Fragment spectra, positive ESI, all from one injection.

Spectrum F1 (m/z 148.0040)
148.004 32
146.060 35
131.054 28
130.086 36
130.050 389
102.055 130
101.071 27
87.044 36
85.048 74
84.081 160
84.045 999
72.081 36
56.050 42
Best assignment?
Tentative composition C2H7NNaO3S+. This spectrum alone may not be enough to confirm it. Much of the strong signal is not assigned to this ion. Elutes at 1.1 min.

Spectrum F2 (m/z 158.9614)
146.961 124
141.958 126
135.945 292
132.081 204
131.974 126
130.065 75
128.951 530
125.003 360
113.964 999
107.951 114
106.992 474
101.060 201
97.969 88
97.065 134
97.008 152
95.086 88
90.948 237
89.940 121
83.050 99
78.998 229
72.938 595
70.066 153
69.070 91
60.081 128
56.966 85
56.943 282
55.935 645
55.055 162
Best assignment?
Likely inorganic or metal-containing ion. Estimated probability 0.80. Elutes at 0.9 min.

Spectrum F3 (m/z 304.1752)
302.195 42
279.957 127
261.945 47
246.087 91
223.056 52
199.989 139
197.952 117
185.960 42
181.979 277
163.969 92
157.076 47
137.046 84
114.063 58
113.060 999 C6H9O2+ (piece *CCOC(=O)C(=C)C)
102.092 89
91.055 64 C7H7+
86.097 116
85.029 49 C4H5O2+ (piece *OC(=O)C(=C)C)
84.081 99
84.045 60
81.070 59 C6H9+
81.034 45 C5H5O+
72.081 46
70.066 76
69.034 145 C4H5O+ (piece *C(=O)C(=C)C)
67.055 43 C5H7+
61.040 47
56.965 56
Annotation?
[M+NH4]+ of C14H22O6, probably C=C(C)C(=O)OCCOCCOCCOC(=O)C(=C)C. Estimated probability 0.71. Elutes at 1.0 min.
Possible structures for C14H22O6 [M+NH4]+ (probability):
- C=C(C)C(=O)OCCOCCOCCOC(=O)C(=C)C 71%
- something else 29%

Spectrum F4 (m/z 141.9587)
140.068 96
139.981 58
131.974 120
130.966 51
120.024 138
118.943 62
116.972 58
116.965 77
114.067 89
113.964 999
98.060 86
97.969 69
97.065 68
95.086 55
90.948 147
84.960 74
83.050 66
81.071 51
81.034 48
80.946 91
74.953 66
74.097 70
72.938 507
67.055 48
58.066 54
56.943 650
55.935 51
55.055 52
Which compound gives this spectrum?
Reads as iron adduct ion (FeC3H4NO2+). Estimated probability 0.97. Elutes at 0.9 min.

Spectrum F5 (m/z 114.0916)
114.091 999 precursor
112.051 108
97.065 102 C6H9O+ (loss of NH3)
96.081 78 C6H10N+ (loss of H2O)
96.045 19
96.008 248
95.049 42
95.024 47
90.948 118
87.044 149
86.072 175
86.060 36 C4H8NO+ (loss of C2H4)
79.055 105 C6H7+ (loss of H2O + NH3)
74.938 36
73.065 37 C4H9O+ (loss of C2H3N)
72.938 636
72.045 59 C3H6NO+ (loss of C3H6)
71.050 114 C4H7O+ (loss of C2H5N)
70.066 614 C4H8N+ (loss of C2H4O)
70.029 414 C3H4NO+ (loss of C3H8)
69.070 288 C5H9+ (loss of CH3NO)
69.034 215 C4H5O+ (loss of C2H7N)
68.050 96 C4H6N+ (loss of C2H6O)
67.055 101 C5H7+ (loss of CH5NO)
59.050 73 C3H7O+ (loss of C3H5N)
57.034 36 C3H5O+ (loss of C3H7N)
56.965 43
55.019 119 C3H3O+ (loss of C3H9N)
Which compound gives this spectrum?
Likely formula C6H11NO ([M+H]+, ion C6H12NO+). Estimated probability 0.82. Elutes at 1.0 min.
Possible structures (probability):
- Caprolactam, OC1=NCCCCC1 as [M+H]+ 27%
- Aminocaproic acid, NCCCCCC(=O)O as [M+H-H2O]+ 4%
- something else 69%

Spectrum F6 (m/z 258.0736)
258.073 92 precursor
256.263 447
240.053 306
234.951 136
214.143 106
204.033 75
196.169 118
184.073 123
181.980 95
180.032 118
140.070 98
138.022 87
134.045 76 C4H8NO4+
132.102 118 C6H14NO2+
130.086 249 C6H12NO2+
128.070 89 C6H10NO2+
125.000 249 C4H6KO2+
104.107 999 C5H14NO+
98.985 89 C2H4KO2+
95.086 98 C7H11+
86.097 406 C5H12N+
84.081 629 C5H10N+
81.070 114 C6H9+
72.081 74 C4H10N+
70.066 162 C4H8N+
69.071 100 C5H9+
67.055 115 C5H7+
57.071 106 C4H9+
What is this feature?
[M+K]+ of C9H17NO5, probably pantothenic acid, CC(C)(CO)C(O)C(=O)NCCC(=O)O. This ion alone may not settle the call. Estimated probability 0.75. Elutes at 0.9 min.

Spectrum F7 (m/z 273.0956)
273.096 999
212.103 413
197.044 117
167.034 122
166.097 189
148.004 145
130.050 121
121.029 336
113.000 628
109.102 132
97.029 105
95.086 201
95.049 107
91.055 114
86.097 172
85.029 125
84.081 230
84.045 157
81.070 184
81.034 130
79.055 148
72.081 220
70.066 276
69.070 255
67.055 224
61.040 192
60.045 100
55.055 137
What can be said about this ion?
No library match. No confident formula. Fragments with one fitting formula: 166.097 C8H12N3O+, 130.050 C5H8NO3+, 109.102 C8H13+, 97.029 C5H5O2+, 95.086 C7H11+, 95.049 C6H7O+, 91.055 C7H7+, 86.097 C5H12N+, 85.029 C4H5O2+, 84.081 C5H10N+, 84.045 C4H6NO+, 81.070 C6H9+, 81.034 C5H5O+, 79.055 C6H7+, 72.081 C4H10N+, 70.066 C4H8N+, 69.070 C5H9+, 67.055 C5H7+, 60.045 C2H6NO+, 55.055 C4H7+. Commonly read as 91.055 (benzyl or tropylium), 86.097 (leucine or isoleucine immonium), 84.081 (lysine or pipecolate immonium), though other structures fit. Elutes at 0.9 min.

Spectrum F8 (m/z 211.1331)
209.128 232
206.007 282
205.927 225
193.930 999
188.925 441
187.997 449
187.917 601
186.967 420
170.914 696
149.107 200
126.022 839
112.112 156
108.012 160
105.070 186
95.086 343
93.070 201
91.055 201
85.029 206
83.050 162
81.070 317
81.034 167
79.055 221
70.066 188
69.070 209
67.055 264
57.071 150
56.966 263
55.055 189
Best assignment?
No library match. No confident formula. Fragments with one fitting formula: 149.107 C9H13N2+, 105.070 C8H9+, 95.086 C7H11+, 93.070 C7H9+, 91.055 C7H7+, 85.029 C4H5O2+, 83.050 C5H7O+, 81.070 C6H9+, 81.034 C5H5O+, 79.055 C6H7+, 69.070 C5H9+, 67.055 C5H7+, 57.071 C4H9+, 55.055 C4H7+. Commonly read as 91.055 (benzyl or tropylium), though other structures fit. Elutes at 0.9 min.

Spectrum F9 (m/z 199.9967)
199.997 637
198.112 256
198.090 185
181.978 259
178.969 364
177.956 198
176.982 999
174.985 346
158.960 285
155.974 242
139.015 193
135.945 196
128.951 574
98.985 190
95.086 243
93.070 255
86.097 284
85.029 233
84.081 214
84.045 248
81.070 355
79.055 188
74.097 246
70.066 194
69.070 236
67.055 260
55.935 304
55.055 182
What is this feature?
Reads as iron adduct ion (FeC2H9N4O2Na+). A better scan would help confirm this. Estimated probability 0.91. Elutes at 0.9 min.

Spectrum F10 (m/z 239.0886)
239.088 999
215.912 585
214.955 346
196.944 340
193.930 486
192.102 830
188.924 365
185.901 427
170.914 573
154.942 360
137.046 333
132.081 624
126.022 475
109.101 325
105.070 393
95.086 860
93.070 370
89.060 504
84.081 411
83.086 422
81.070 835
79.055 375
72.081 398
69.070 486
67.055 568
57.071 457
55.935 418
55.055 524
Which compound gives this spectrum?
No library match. No confident formula. Fragments with one fitting formula: 132.081 C9H10N+, 109.101 C8H13+, 95.086 C7H11+, 93.070 C7H9+, 89.060 C4H9O2+, 83.086 C6H11+, 81.070 C6H9+, 79.055 C6H7+, 69.070 C5H9+, 67.055 C5H7+, 57.071 C4H9+, 55.055 C4H7+. Commonly read as 89.060 (polyethylene glycol unit), though other structures fit. Elutes at 1.0 min.

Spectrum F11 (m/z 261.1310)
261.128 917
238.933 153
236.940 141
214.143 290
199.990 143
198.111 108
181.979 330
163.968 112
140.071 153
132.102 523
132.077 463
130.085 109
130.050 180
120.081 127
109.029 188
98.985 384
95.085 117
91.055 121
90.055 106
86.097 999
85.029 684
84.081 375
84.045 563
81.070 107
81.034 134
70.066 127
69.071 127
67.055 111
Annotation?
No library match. No confident formula. Fragments with one fitting formula: 120.081 C8H10N+, 95.085 C7H11+, 91.055 C7H7+, 90.055 C3H8NO2+, 86.097 C5H12N+, 84.081 C5H10N+, 84.045 C4H6NO+, 81.070 C6H9+, 81.034 C5H5O+, 70.066 C4H8N+, 69.071 C5H9+, 67.055 C5H7+. Commonly read as 86.097 (leucine or isoleucine immonium), 84.081 (lysine or pipecolate immonium), 84.045 (glutamate or glutamine fragment), though other structures fit. Elutes at 1.0 min.

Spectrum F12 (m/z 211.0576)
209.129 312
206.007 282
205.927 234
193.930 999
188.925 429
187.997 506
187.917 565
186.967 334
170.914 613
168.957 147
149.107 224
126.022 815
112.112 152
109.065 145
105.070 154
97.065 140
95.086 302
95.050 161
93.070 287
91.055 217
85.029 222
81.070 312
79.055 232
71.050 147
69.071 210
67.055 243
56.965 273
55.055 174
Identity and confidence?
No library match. No confident formula. Fragments with one fitting formula: 109.065 C7H9O+, 97.065 C6H9O+, 95.050 C6H7O+, 85.029 C4H5O2+, 81.070 C6H9+, 79.055 C6H7+, 71.050 C4H7O+, 69.071 C5H9+, 67.055 C5H7+, 55.055 C4H7+. Elutes at 0.9 min.

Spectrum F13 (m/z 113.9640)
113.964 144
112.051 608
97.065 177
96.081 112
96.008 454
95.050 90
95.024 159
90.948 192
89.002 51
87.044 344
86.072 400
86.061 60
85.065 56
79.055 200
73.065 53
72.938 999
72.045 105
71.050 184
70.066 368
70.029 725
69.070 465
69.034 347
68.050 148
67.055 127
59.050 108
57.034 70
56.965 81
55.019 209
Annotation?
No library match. No confident formula. Elutes at 0.9 min.

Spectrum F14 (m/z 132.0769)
132.077 590 precursor
114.066 23
91.059 39
90.055 999 C3H8NO2+ (loss of CH2N2)
87.056 41 C3H7N2O+ (loss of CH3NO)
86.097 112
84.045 47
Which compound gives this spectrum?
[M+H]+ of C4H9N3O2, probably Creatine, CN(CC(=O)O)C(=N)N. Likely class: Carboxylic acids and derivatives. Estimated probability 0.88. Elutes at 1.0 min.
Possible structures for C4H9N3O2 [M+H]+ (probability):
- Creatine, CN(CC(=O)O)C(=N)N 88%
- something else 12%

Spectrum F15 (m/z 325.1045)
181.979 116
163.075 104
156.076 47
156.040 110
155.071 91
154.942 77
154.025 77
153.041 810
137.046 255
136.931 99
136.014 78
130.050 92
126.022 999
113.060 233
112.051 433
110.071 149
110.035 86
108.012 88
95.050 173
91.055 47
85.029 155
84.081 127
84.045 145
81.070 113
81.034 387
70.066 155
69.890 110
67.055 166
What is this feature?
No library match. No confident formula. Fragments with one fitting formula: 130.050 C5H8NO3+, 113.060 C6H9O2+, 112.051 C4H6N3O+, 110.071 C5H8N3+, 110.035 C4H4N3O+, 95.050 C6H7O+, 85.029 C4H5O2+, 84.081 C5H10N+, 84.045 C4H6NO+, 81.070 C6H9+, 81.034 C5H5O+, 70.066 C4H8N+, 67.055 C5H7+. Commonly read as 70.066 (proline immonium), though other structures fit. Elutes at 0.9 min.

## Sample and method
Sample origin: Mus musculus
MS platform: Q Exactive
Preparation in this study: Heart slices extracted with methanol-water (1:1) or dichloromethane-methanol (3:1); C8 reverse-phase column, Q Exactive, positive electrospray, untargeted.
Extract: methanol-water (1:1)
Material: heart slices
Latitude and longitude as deposited: 35.19 N, 97.44 W
Method: C8 column, positive mode, Q Exactive
Study: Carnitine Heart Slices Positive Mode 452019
